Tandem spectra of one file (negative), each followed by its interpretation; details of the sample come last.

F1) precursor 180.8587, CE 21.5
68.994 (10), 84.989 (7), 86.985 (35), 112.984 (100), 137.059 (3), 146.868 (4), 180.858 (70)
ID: Reads as inorganic or metal-containing ion. (p = 0.80) The spectrum may be mixed. Observed at 2052 s.

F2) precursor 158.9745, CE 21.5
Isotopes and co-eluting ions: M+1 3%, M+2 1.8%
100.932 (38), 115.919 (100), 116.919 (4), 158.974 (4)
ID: Reads as inorganic or metal-containing ion. (p = 0.80). Observed at 2052 s.

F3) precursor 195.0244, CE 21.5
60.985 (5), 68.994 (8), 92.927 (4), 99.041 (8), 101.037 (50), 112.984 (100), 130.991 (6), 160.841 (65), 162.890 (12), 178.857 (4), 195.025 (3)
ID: Reads as inorganic or metal-containing ion. (p = 0.80). Observed at 2053 s.

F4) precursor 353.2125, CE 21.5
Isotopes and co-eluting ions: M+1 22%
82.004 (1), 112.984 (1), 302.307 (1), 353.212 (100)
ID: Tentative composition C23H29O3-. A better scan would help confirm this. Observed at 2053 s.

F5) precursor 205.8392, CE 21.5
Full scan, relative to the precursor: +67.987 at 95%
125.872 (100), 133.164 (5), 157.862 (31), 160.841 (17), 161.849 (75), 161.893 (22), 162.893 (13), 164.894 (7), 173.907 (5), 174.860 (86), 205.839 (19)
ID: Reads as inorganic or metal-containing ion. (p = 0.80). Observed at 2053 s.

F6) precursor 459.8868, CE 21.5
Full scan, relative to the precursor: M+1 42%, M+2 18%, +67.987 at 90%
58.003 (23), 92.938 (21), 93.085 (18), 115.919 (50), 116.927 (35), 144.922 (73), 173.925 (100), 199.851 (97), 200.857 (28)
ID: Reads as inorganic or metal-containing ion. (p = 0.80). Observed at 2054 s.

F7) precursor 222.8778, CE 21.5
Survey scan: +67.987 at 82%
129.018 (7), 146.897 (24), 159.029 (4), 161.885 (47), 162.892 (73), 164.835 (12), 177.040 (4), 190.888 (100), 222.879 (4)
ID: Reads as inorganic or metal-containing ion. (p = 0.80). Observed at 2054 s.

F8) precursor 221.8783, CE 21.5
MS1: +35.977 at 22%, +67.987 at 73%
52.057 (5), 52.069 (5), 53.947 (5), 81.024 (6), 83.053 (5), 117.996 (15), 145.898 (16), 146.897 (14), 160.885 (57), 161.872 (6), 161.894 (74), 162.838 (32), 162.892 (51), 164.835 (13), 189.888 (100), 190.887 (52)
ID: Reads as inorganic or metal-containing ion. (p = 0.80). Observed at 2055 s.

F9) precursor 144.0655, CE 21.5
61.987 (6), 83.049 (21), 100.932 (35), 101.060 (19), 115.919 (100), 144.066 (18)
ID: Reads as inorganic or metal-containing ion. (p = 0.80). Observed at 2055 s.

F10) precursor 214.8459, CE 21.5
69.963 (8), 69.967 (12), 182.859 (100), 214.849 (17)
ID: Reads as inorganic or metal-containing ion. A better scan would help confirm this. (p = 0.78) The spectrum may be mixed. Observed at 2055 s.

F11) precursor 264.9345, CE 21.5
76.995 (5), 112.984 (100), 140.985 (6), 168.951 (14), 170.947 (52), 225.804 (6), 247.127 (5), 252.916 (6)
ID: Reads as inorganic or metal-containing ion. (p = 0.80). Observed at 2055 s.

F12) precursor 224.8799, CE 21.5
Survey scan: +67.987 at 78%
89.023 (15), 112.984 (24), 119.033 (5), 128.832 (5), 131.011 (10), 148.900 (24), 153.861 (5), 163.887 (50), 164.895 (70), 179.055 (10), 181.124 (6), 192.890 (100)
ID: Reads as inorganic or metal-containing ion. (p = 0.80). Observed at 2056 s.

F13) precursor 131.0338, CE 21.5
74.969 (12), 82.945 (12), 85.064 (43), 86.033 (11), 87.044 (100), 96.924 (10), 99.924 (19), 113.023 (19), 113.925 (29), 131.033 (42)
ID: Neutral losses: CO2 to 87.044. The spectrum may be mixed. Observed at 2056 s.

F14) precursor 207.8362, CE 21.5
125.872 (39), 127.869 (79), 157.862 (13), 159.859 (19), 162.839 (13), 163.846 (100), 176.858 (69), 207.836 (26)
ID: Reads as inorganic or metal-containing ion. (p = 0.80) The spectrum may be mixed. Observed at 2057 s.

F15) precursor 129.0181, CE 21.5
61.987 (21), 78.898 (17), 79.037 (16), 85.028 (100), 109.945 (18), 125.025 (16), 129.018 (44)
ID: Reads as inorganic or metal-containing ion. A better scan would help confirm this. (p = 0.78) The spectrum may be mixed. Observed at 2057 s.

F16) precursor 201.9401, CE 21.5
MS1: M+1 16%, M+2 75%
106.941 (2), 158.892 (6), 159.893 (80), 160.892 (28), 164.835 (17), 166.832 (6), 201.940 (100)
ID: Reads as inorganic or metal-containing ion. (p = 0.80). Observed at 2057 s.

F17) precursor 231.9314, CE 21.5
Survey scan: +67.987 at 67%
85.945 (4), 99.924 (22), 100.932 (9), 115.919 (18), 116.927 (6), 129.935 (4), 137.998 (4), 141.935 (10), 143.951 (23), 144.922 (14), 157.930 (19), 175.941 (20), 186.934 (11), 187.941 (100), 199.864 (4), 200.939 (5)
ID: Reads as inorganic or metal-containing ion. (p = 0.80). Observed at 2058 s.

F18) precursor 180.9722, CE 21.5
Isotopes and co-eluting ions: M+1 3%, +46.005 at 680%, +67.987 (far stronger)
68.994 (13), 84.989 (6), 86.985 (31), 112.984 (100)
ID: Reads as inorganic or metal-containing ion. (p = 0.80). Observed at 2058 s.

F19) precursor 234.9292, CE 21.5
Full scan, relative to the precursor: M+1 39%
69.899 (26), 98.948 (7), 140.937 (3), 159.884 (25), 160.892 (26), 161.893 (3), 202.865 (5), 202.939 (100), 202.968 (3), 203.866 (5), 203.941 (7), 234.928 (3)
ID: Reads as inorganic or metal-containing ion. (p = 0.80). Observed at 2058 s.

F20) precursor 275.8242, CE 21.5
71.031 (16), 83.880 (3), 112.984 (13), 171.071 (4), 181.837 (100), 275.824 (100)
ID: Reads as inorganic or metal-containing ion. A better scan would help confirm this. (p = 0.78). Observed at 2058 s.

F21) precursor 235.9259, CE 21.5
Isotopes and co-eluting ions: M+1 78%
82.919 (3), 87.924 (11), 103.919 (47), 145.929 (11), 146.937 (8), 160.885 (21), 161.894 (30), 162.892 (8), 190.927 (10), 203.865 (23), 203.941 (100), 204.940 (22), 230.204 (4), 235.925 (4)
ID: Reads as inorganic or metal-containing ion. (p = 0.80). Observed at 2059 s.

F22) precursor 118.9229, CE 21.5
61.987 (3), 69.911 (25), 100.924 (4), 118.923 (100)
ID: Reads as inorganic or metal-containing ion. A better scan would help confirm this. (p = 0.78) The spectrum may be mixed. Observed at 2060 s.

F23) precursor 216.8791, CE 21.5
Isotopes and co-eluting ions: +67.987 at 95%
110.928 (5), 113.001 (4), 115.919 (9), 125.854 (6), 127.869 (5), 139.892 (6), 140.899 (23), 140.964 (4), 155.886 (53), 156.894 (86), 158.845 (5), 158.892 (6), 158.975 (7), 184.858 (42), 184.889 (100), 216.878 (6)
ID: Reads as inorganic or metal-containing ion. (p = 0.80). Observed at 2061 s.

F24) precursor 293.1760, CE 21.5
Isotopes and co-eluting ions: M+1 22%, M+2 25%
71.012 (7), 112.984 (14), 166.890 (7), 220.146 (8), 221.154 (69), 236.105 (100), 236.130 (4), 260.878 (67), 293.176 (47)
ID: Likely formula C17H26O4 ([M-H]-, ion C17H25O4-). A better scan would help confirm this. (p = 0.86). Observed at 2061 s.
Peaks: 293.176 precursor; 236.105 C13H16O4-•; 221.154 C14H21O2- loss of C3H4O2

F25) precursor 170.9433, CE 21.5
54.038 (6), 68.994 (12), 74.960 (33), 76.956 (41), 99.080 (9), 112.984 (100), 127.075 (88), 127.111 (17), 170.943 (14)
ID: Reads as inorganic or metal-containing ion. (p = 0.80) The spectrum may be mixed. Observed at 2061 s.

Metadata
Source: Solanum lycopersicum
Mass spectrometer: Thermo Q Exactive Plus Orbitrap
Sample metadata: strain: Moneymaker; material: roots; extract: isopropanol/chloroform/methanol lipid extraction; method: C30 reversed phase, negative mode; treatment: control (no waterlogging); chromatography: Reversed phase; Thermo Accucore C30 (150 x 2.1mm,2.6um)
Project: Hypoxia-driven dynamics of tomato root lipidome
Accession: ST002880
